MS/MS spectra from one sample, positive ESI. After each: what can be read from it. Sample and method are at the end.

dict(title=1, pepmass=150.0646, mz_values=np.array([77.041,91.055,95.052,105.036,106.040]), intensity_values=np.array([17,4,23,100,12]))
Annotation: C7H8N3O+; most likely C7H7N3O as [M+H]+. No structure assigned. Much of the strong signal is not assigned to this ion. RT 148 s.

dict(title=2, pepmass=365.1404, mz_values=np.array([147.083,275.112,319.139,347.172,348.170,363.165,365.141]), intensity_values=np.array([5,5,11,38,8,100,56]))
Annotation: Composition C20H22NaO5+; not identified further. This ion alone may not settle the call. Much of the strong signal is not assigned to this ion. RT 154 s.

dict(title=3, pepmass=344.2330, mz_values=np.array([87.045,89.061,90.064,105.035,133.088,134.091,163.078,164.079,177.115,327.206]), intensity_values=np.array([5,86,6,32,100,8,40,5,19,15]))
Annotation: Tentatively heptaethylene glycol, OCCOCCOCCOCCOCCOCCOCCO (C14H30O8, [M+NH4]+). This scan alone may not settle the call. Confidence 0.62. RT 156 s.
Candidates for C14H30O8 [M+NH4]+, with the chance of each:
  heptaethylene glycol, OCCOCCOCCOCCOCCOCCOCCO 0.62
  something else 0.38
Peaks:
  m/z 87.045 C4H7O2+
  m/z 89.061 C4H9O2+
  m/z 105.035 C7H5O+
  m/z 133.088 C6H13O3+
  m/z 163.078 C10H11O2+
  m/z 327.206 C14H31O8+ (loss of NH3)

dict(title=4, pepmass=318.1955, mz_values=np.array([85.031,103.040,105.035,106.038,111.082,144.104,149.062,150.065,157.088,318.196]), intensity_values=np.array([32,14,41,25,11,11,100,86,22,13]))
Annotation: Best ion formula, uncertain: C15H28NO6+. This scan alone may not settle the call. Confidence 0.82. RT 156 s.
Peaks:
  m/z 85.031 C4H5O2+
  m/z 103.040 C4H7O3+
  m/z 105.035 C7H5O+
  m/z 111.082 C7H11O+
  m/z 149.062 C9H9O2+
  m/z 157.088 C8H13O3+

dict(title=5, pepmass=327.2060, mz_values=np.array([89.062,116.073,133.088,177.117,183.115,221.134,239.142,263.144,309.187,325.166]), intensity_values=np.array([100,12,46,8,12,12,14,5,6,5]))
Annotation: C15H27N4O4+; most likely C15H26N4O4 as [M+H]+. No structure assigned. This scan alone may not settle the call. Confidence 0.76. RT 157 s.
Candidates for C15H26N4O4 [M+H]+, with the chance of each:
  CC=C(N)C(=O)N1CCCC1C(=O)NC(CCCCN)C(=O)O (in silico) 0.10
  something else 0.90
Peaks:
  m/z 116.073 C5H10NO2+
  m/z 183.115 C9H15N2O2+

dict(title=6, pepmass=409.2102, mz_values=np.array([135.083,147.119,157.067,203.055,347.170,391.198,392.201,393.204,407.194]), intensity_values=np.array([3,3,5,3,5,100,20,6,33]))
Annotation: Best ion formula, uncertain: C22H30N2NaO4+. This ion alone may not settle the call. Confidence 0.67. RT 163 s.
Peaks:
  m/z 347.170 C20H24N2NaO2+ (loss of C2H6O2)
  m/z 391.198 C22H28N2NaO3+ (loss of H2O)

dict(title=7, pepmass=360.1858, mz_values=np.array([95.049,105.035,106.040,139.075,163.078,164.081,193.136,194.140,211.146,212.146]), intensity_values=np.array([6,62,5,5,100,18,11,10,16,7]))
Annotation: Best ion formula, uncertain: C20H26NO5+. This scan alone may not settle the call. Much of the strong signal is not assigned to this ion. RT 168 s.

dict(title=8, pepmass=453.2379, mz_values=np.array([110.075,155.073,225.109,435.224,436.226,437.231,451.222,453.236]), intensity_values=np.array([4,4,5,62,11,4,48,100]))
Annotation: C19H34N4NaO7+; most likely C19H34N4O7 as [M+Na]+. No structure assigned. This ion alone may not settle the call. Confidence 0.82. RT 174 s.
Peaks:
  m/z 155.073 C8H11O3+
  m/z 435.224 C19H32N4NaO6+ (loss of H2O)
  m/z 453.236 precursor

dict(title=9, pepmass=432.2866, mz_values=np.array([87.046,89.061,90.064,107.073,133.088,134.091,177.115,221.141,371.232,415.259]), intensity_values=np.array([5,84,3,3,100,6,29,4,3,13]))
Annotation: Best ion formula, uncertain: C18H42NO10+. This ion alone may not settle the call. Confidence 0.76. RT 178 s.
Peaks:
  m/z 87.046 C4H7O2+
  m/z 89.061 C4H9O2+
  m/z 133.088 C6H13O3+
  m/z 177.115 C8H17O4+
  m/z 415.259 C18H39O10+ (loss of NH3)

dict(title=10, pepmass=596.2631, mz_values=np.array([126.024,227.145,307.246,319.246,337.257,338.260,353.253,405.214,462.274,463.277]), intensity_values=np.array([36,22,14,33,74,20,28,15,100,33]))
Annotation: Best ion formula, uncertain: C26H46NO10S2+. This scan alone may not settle the call. Confidence 0.74. RT 179 s.
Candidates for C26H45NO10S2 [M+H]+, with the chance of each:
  3-Sulfocholyltaurine, CC(CCC(=O)NCCS(=O)(=O)O)C1CCC2C3C(O)CC4CC(OS(=O)(=O)O)CCC4(C)C3CC(O)C12C 0.25
  CC(CCC(=O)NCCS(=O)(=O)O)C1CCC2C3C(OS(=O)(=O)O)CC4CC(O)CCC4(C)C3CC(O)C12C 0.08
  CC(CCC(=O)NCCS(=O)(=O)O)C1CCC2C3C(OS(=O)(=O)O)C(O)C4CC(O)CCC4(C)C3CCC12C 0.04
  something else 0.63
Peaks:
  m/z 126.024 C2H8NO3S+

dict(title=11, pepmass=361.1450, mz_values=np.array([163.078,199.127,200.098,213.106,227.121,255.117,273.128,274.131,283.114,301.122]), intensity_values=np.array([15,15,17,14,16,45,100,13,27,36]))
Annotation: C18H21N2O6+; most likely C18H20N2O6 as [M+H]+. No structure assigned. Much of the strong signal is not assigned to this ion. RT 188 s.

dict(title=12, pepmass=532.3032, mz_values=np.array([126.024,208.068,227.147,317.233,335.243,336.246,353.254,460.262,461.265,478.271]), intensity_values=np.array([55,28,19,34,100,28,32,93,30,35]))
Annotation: Best ion formula, uncertain: C26H46NO8S+. Confidence 0.59. RT 198 s.
Peaks:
  m/z 227.147 C13H23OS+

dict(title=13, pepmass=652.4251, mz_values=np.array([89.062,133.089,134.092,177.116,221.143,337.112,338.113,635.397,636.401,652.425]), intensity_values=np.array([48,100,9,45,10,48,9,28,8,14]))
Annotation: Best ion formula, uncertain: C32H62NO12+. The call may need more than this one scan. Confidence 0.64. RT 208 s.
Peaks:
  m/z 635.397 C32H59O12+ (loss of NH3)
  m/z 652.425 precursor

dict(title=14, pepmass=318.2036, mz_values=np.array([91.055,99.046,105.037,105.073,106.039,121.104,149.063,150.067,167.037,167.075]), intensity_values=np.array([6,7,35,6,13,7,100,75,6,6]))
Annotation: Best ion formula, uncertain: C19H28NO3+. Much of the strong signal is not assigned to this ion. RT 210 s.

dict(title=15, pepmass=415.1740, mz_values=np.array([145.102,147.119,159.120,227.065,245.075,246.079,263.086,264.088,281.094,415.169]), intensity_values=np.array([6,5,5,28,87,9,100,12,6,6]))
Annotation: Best ion formula, uncertain: C23H27O7+. The call may need more than this one scan. Much of the strong signal is not assigned to this ion. RT 213 s.

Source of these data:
Organism or sample type: Homo sapiens
MS platform: maXis
Preparation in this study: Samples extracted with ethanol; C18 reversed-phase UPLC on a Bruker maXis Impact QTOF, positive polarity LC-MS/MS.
Method: C18 RP-UPLC maXis Impact positive mode
Material: feces
Clinical group: healthy late preterm infant
MassIVE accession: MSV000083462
